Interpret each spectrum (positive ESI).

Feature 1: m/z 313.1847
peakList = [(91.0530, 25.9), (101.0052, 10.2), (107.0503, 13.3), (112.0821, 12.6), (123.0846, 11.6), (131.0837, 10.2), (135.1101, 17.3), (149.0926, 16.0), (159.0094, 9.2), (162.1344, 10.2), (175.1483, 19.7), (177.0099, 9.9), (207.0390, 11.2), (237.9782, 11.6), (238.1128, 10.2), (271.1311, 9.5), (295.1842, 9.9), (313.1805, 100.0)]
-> Tentative composition C17H29O3S+. A better scan would help confirm this. RT = 312 s

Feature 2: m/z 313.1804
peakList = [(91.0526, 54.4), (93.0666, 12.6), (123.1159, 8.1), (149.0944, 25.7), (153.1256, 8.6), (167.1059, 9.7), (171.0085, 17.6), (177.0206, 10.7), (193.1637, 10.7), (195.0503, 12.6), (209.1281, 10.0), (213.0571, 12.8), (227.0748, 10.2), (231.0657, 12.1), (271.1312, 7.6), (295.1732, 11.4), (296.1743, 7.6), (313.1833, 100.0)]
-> Fragments with one fitting formula: 123.1159 C9H15+. Formula: undetermined. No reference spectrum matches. RT = 309 s

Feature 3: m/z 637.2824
peakList = [(89.0608, 14.4), (129.0712, 11.4), (134.0909, 12.5), (145.1018, 24.5, "C11H13+"), (147.0771, 11.4, "C8H12NaO+"), (166.0889, 14.8), (171.1160, 18.9, "C13H15+"), (183.1155, 12.0, "C14H15+"), (199.1466, 12.7), (247.1654, 11.4, "C14H24NaO2+"), (321.1441, 20.9, "C19H22NaO3+"), (397.1985, 15.5, "C22H30NaO5+"), (457.2126, 13.8), (517.2365, 11.4, "C26H38NaO9+"), (519.2590, 14.2, "C28H39O9+"), (557.2971, 26.7, "C28H45O11+ (loss of C2HNaO2)"), (577.2685, 48.6), (637.2836, 100.0, "C30H46NaO13+ precursor")]
-> Tentative composition C30H46NaO13+. A better scan would help confirm this. Confidence 0.71. RT = 311 s

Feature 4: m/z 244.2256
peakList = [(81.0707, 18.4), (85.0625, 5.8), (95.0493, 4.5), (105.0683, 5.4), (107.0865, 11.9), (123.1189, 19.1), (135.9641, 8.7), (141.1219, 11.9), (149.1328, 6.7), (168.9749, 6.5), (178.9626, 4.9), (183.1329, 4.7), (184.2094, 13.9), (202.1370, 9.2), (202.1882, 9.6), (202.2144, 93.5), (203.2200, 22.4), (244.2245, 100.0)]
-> Mass differences fit C2H2O to 202.2144. Formula: undetermined. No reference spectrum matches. RT = 315 s

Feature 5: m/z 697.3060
peakList = [(133.0975, 6.4), (169.0993, 5.8), (177.1082, 5.9), (185.1315, 4.6, "C14H17+"), (197.1346, 10.2), (255.1709, 11.8, "C16H24NaO+"), (315.2055, 6.5), (397.1928, 5.6), (399.1906, 5.6), (457.2205, 5.9, "C24H34NaO7+"), (485.1328, 5.0), (517.2476, 9.9, "C21H41O14+"), (577.2593, 20.2, "C28H42NaO11+"), (637.2814, 29.5, "C30H46NaO13+ (loss of C2H4O2)"), (678.4314, 5.0), (694.4488, 7.0), (695.4260, 6.3), (697.3079, 100.0, "C32H50NaO15+ precursor")]
-> Tentative composition C32H50NaO15+. A better scan would help confirm this. Confidence 0.77. RT = 313 s

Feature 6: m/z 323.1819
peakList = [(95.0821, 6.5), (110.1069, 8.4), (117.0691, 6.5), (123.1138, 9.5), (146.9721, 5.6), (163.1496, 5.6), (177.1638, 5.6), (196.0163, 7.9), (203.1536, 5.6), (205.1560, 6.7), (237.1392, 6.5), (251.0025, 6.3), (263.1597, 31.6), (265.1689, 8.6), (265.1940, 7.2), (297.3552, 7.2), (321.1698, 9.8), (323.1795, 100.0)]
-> Mass differences fit C2H4O2 to 263.1597. Fragments with one fitting formula: 117.0691 C9H9+. Formula: undetermined. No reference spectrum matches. RT = 312 s

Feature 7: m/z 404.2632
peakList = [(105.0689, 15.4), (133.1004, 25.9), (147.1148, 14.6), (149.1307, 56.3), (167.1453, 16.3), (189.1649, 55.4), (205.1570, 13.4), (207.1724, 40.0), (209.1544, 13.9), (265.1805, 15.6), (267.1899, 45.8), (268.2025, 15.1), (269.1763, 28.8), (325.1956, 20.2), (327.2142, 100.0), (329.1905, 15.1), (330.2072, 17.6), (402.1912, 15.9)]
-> Tentative composition C20H38NO7+. A better scan would help confirm this. RT = 310 s

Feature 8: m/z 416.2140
peakList = [(91.0534, 4.0, "C7H7+"), (107.0851, 4.1, "C8H11+"), (119.0843, 100.0, "C9H11+"), (120.0879, 13.3), (129.0536, 3.1), (135.0798, 13.5, "C9H11O+"), (147.0642, 2.6), (281.1384, 3.7), (341.1945, 2.2), (416.2164, 5.2, "C17H30N5O7+ precursor")]
-> Tentative composition C17H30N5O7+. The call may need more than this one scan. Confidence 0.55. RT = 309 s

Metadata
MS platform: maXis
Study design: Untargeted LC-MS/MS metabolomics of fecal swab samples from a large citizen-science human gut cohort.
Sample: run type: blank
Study: AmericanGut3K dataset
Tags: Fecal
Accession: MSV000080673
